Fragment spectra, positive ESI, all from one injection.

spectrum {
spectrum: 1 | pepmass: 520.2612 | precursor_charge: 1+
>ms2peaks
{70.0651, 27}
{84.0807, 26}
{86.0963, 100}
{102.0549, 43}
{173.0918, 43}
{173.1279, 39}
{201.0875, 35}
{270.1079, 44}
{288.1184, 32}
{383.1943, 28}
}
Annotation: [M+H]+ of C21H37N5O10; a weak lead is CCC(C)C(NC(=O)C(CO)NC(=O)C(C)NC(=O)C(NC(=O)C(N)CCC(=O)O)C(C)O)C(=O)O or something close to it. Observed at 3.5 min.
Peak formulas, by exact mass: 70.0651: C4H8N+ | 84.0807: C5H10N+ | 86.0963: C5H12N+ | 102.0549: C4H8NO2+ | 173.0918: C7H13N2O3+ | 173.1279: C8H17N2O2+ | 201.0875: C8H13N2O4+ | 270.1079: C11H16N3O5+ | 288.1184: C11H18N3O6+

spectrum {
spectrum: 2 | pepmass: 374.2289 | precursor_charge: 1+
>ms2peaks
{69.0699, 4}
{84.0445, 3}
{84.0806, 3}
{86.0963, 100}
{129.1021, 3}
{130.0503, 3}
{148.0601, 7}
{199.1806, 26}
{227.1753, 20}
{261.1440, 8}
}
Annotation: [M+H]+ of C17H31N3O6; a weak lead is Ile-Ile-Glu, CCC(C)C(N)C(=O)NC(C(=O)NC(CCC(=O)O)C(=O)O)C(C)CC or something close to it. Observed at 3.5 min.
Peak formulas, by exact mass: 69.0699: C5H9+ | 86.0963: C5H12N+ | 148.0601: C5H10NO4+ | 199.1806: C11H23N2O+ (C6H9NO5 lost) | 227.1753: C12H23N2O2+ (C5H9NO4 lost) | 261.1440: C11H21N2O5+ (C6H11NO lost)
Ranked candidates for C17H31N3O6 [M+H]+: Ile-Ile-Glu, CCC(C)C(N)C(=O)NC(C(=O)NC(CCC(=O)O)C(=O)O)C(C)CC: 17% | Leu-Leu-Glu, CC(C)CC(N)C(=O)NC(CC(C)C)C(=O)NC(CCC(=O)O)C(=O)O: 10% | Ile-Leu-Glu, CCC(C)C(N)C(=O)NC(CC(C)C)C(=O)NC(CCC(=O)O)C(=O)O: 7% | Leu-Ile-Glu, CCC(C)C(NC(=O)C(N)CC(C)C)C(=O)NC(CCC(=O)O)C(=O)O: 5% | not listed: 61%

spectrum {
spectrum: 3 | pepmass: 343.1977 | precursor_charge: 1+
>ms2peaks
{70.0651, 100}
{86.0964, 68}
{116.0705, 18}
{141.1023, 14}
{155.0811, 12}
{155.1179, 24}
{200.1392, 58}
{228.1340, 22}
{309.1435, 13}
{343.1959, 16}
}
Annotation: [M+H]+ of C15H26N4O5; a weak lead is Asn-Leu-Pro, CC(C)CC(NC(=O)C(N)CC(N)=O)C(=O)N1CCCC1C(=O)O or something close to it. Observed at 3.5 min.
Peak formulas, by exact mass: 70.0651: C4H8N+ | 86.0964: C5H12N+ | 116.0705: C5H10NO2+ | 141.1023: C7H13N2O+ | 155.0811: C7H11N2O2+ (C8H16N2O3 lost) | 155.1179: C8H15N2O+ (C7H12N2O4 lost) | 200.1392: C9H18N3O2+ (C6H9NO3 lost) | 228.1340: C10H18N3O3+ (C5H9NO2 lost) | 343.1959: C15H27N4O5+ (precursor)
Ranked candidates for C15H26N4O5 [M+H]+: Asn-Ile-Pro, CCC(C)C(NC(=O)C(N)CC(N)=O)C(=O)N1CCCC1C(=O)O: 27% | Asn-Leu-Pro, CC(C)CC(NC(=O)C(N)CC(N)=O)C(=O)N1CCCC1C(=O)O: 9% | not listed: 64%

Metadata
Species: Mus musculus
Instrument: Q Exactive
Title: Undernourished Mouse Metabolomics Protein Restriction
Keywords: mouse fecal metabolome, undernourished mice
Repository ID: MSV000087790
